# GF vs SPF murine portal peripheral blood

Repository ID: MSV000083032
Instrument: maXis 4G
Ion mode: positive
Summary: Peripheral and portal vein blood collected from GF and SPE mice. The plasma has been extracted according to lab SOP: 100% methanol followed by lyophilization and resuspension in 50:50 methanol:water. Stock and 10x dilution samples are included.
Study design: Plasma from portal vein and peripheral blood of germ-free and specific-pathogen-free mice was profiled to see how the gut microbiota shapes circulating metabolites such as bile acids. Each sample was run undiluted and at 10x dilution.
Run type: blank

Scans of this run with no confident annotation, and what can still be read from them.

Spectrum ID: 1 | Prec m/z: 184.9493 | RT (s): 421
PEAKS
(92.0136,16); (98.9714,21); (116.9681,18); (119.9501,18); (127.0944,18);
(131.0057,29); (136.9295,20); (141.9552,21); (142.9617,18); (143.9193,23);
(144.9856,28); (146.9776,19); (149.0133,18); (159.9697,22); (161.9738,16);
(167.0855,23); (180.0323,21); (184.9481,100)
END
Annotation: Reads as inorganic or metal-containing ion.

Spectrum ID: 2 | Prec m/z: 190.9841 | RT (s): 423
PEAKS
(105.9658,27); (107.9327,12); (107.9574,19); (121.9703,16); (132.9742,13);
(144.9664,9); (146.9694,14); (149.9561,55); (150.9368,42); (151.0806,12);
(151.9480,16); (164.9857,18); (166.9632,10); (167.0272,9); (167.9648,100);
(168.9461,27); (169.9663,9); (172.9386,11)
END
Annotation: Reads as inorganic or metal-containing ion.

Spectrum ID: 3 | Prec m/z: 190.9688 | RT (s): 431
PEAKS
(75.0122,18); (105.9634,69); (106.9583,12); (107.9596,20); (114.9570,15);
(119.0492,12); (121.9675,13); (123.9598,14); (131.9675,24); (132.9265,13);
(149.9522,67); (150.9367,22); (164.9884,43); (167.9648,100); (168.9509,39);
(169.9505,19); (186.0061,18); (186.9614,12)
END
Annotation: Reads as inorganic or metal-containing ion.

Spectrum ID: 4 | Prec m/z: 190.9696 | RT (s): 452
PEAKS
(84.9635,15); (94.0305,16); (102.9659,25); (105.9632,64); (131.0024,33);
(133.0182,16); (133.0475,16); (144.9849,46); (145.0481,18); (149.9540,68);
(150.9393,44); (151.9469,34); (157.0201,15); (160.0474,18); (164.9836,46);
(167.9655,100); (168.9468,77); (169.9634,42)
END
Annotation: Reads as inorganic or metal-containing ion.

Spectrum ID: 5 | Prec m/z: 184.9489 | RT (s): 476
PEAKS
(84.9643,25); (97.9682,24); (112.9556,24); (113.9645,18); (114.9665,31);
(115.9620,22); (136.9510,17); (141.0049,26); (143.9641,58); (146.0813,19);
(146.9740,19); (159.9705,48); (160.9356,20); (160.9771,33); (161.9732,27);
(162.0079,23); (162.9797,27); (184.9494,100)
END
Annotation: Reads as inorganic or metal-containing ion.

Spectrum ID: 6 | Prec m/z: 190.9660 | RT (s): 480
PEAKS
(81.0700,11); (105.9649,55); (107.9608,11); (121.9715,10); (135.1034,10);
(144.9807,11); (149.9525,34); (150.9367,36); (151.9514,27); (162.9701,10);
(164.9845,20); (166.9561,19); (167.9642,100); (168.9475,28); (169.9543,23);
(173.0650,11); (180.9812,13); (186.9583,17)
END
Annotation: Reads as inorganic or metal-containing ion.

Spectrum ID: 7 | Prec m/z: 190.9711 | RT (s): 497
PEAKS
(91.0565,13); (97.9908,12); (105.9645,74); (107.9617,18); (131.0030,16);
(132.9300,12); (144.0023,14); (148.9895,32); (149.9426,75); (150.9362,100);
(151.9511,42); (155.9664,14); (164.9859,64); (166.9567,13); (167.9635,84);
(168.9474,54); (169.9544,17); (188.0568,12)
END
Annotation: Reads as inorganic or metal-containing ion.

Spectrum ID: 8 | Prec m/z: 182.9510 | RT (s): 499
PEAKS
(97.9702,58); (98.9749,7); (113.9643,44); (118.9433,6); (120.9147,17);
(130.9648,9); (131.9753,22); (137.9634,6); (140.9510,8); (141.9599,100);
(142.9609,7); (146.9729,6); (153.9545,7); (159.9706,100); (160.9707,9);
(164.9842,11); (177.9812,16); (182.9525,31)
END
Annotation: Reads as inorganic or metal-containing ion.
